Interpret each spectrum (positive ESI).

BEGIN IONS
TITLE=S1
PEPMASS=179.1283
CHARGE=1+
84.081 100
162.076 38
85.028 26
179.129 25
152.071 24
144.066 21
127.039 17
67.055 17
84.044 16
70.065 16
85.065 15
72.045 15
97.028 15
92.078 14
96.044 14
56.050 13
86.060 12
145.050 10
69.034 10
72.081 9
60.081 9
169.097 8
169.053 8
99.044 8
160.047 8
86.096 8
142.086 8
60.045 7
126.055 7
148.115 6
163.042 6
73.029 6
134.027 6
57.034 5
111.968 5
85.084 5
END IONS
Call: Fragments with one fitting formula: 86.096 C5H12N+, 84.081 C5H10N+, 72.081 C4H10N+, 70.065 C4H8N+, 60.081 C3H10N+, 56.050 C3H6N+. Retention time: 0.2 min.

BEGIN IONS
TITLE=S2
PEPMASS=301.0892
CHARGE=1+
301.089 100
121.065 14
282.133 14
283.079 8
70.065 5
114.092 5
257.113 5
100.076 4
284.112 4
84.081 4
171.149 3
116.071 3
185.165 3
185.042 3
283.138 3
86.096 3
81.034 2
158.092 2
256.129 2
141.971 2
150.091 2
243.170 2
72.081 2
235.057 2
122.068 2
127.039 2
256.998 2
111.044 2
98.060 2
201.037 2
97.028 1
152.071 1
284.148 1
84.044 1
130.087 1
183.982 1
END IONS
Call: Mass differences fit H2O to 283.079. Fragments with one fitting formula: 121.065 C8H9O+, 116.071 C5H10NO2+, 114.092 C6H12NO+, 100.076 C5H10NO+, 86.096 C5H12N+, 84.081 C5H10N+, 81.034 C5H5O+, 70.065 C4H8N+. Retention time: 0.3 min.

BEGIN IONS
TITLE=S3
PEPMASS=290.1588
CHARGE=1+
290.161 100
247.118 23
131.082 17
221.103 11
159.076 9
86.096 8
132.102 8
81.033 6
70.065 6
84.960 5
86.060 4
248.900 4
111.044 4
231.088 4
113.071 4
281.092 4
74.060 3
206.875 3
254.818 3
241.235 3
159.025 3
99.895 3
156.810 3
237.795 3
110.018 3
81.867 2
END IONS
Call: Fragments with one fitting formula: 132.102 C6H14NO2+, 131.082 C5H11N2O2+, 113.071 C5H9N2O+, 111.044 C6H7O2+, 86.096 C5H12N+, 86.060 C4H8NO+, 81.033 C5H5O+, 70.065 C4H8N+. Retention time: 0.7 min.

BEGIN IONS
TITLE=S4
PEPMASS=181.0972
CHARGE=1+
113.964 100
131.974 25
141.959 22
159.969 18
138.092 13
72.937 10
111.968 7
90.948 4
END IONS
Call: Ion formula probably C9H13N2O2+. The call may need more than this one scan. Some main peaks are unassigned, so the spectrum may be mixed. Retention time: 0.8 min.

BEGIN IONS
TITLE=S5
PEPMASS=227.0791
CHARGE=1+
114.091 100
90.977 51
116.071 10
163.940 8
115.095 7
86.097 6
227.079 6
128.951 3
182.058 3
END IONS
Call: Composition C11H12N2NaO2+; not identified further. This ion alone may not settle the call. Retention time: 1.1 min.

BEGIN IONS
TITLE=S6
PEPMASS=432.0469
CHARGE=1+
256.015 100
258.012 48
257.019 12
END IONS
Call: Ion formula probably C15H16Cl2N5O6+. Confidence 0.59. Retention time: 1.6 min.
Candidates, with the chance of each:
Nc1nnc(-c2cccc(Cl)c2Cl)c(NC2OC(C(=O)O)C(O)C(O)C2O)n1 as [M+H]+ (0.07)
Nc1nc(N)[n+](C2OC(C(=O)O)C(O)C(O)C2O)nc1-c1cccc(Cl)c1Cl as [M]+ (0.04)
something else (0.89)

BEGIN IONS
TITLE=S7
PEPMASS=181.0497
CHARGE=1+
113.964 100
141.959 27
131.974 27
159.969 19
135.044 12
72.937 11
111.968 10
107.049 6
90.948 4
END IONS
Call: Composition C9H9O4+; not identified further. This scan alone may not settle the call. Some main peaks are unassigned, so the spectrum may be mixed. Retention time: 1.8 min.

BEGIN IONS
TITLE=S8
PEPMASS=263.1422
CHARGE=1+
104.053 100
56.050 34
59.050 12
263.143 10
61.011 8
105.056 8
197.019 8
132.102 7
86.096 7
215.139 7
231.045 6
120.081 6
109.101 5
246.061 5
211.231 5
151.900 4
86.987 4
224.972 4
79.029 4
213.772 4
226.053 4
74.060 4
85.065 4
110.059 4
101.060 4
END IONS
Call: Likely formula C11H22N2O3S ([M+H]+, ion C11H23N2O3S+). Confidence 0.95. Retention time: 1.9 min.
Candidates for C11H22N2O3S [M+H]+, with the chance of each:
methionylisoleucine, CCC(C)C(NC(=O)C(N)CCSC)C(=O)O (0.30)
Met-Leu, CSCCC(N)C(=O)NC(CC(C)C)C(=O)O (0.17)
something else (0.53)

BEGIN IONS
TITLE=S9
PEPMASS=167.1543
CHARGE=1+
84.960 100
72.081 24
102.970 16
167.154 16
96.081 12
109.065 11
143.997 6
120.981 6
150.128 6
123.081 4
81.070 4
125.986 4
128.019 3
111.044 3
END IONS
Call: Fragments: 150.128 C10H16N+, 96.081 C6H10N+, 72.081 C4H10N+. Ion formula probably C10H19N2+. Some main peaks are unassigned, so the spectrum may be mixed. Retention time: 2.2 min.

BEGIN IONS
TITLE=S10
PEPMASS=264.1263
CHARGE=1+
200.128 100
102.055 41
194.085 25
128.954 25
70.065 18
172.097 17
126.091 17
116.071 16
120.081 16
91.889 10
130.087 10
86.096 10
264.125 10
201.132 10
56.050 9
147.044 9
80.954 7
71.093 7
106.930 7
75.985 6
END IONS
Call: Likely formula C11H21NO4S ([M+H]+, ion C11H22NO4S+). Confidence 0.75. Retention time: 2.3 min.
Candidates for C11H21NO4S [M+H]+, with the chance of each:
CC(C)CCC(=O)NC(CCS(C)=O)C(=O)O (in silico) (0.11)
something else (0.89)

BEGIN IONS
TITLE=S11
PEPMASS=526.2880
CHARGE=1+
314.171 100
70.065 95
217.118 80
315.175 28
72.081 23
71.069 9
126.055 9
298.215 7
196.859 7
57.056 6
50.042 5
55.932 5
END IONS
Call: Assigned ions: 314.171 C14H24N3O5+, 70.065 C4H8N+. Ion formula probably C24H40N5O8+. Confidence 0.66. Retention time: 2.3 min.

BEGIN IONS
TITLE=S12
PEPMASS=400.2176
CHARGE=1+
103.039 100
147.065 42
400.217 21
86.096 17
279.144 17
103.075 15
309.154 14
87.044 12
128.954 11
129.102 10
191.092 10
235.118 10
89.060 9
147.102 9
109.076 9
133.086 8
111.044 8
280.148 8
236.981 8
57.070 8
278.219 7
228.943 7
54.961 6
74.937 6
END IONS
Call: Main product ions: 309.154 C13H25O8+, 279.144 C12H23O7+, 147.065 C6H11O4+, 103.075 C5H11O2+, 103.039 C4H7O3+, 87.044 C4H7O2+. Likely formula C16H30O10 ([M+NH4]+, ion C16H34NO10+). Likely class: Carboxylic acids and derivatives. Confidence 0.87. Retention time: 2.3 min.
Candidates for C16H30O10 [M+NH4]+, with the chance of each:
COC(=O)CCOCCOCCOCCOCCOCCOCC(=O)O (0.14)
CCOC(=O)COCCOCCOCCOCCOCCOCC(=O)O (in silico) (0.11)
something else (0.75)

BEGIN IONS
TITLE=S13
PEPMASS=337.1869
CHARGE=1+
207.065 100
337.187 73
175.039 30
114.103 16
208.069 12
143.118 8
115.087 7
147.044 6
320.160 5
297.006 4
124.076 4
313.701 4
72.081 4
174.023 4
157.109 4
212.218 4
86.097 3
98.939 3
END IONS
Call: [M+H]+ of C16H24N4O4; probably Sinapoylagmatine, COc1cc(C=CC(=O)NCCCCN=C(N)N)cc(OC)c1O or a near isomer. Likely class: Cinnamic acids and derivatives. Confidence 0.88. Retention time: 2.5 min.
Candidates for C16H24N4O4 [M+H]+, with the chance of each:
Sinapoylagmatine, COc1cc(C=CC(=O)NCCCCN=C(N)N)cc(OC)c1O (0.33)
something else (0.67)

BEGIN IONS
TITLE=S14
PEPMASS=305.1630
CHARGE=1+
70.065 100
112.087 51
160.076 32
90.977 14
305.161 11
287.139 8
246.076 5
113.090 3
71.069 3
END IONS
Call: Fragments with one fitting formula: 112.087 C5H10N3+, 70.065 C4H8N+. Retention time: 2.6 min.

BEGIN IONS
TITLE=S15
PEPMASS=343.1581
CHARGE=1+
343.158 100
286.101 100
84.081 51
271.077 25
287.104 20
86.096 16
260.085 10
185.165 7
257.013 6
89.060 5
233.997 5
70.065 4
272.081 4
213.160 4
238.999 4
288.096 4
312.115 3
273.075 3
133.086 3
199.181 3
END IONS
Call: Peaks explained: 286.101 C15H16N3OS+, 86.096 C5H12N+, 84.081 C5H10N+. Likely formula C18H22N4OS ([M+H]+, ion C18H23N4OS+). Confidence 0.89. Retention time: 2.7 min.

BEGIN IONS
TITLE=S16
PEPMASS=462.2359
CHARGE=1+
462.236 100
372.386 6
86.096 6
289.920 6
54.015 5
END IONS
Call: Composition C25H33N3NaO4+; not identified further. This ion alone may not settle the call. Retention time: 2.7 min.

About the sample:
Organism: Homo sapiens
Acquired on: Q Exactive
Preparation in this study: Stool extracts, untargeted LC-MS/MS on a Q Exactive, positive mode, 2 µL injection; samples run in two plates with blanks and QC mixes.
Method: positive mode, Q Exactive
Material: stool
Clinical group: schizophrenia
Project: Schizophrenia and aging study
Tags: Metabolomics, Stool, LC/MS
Accession: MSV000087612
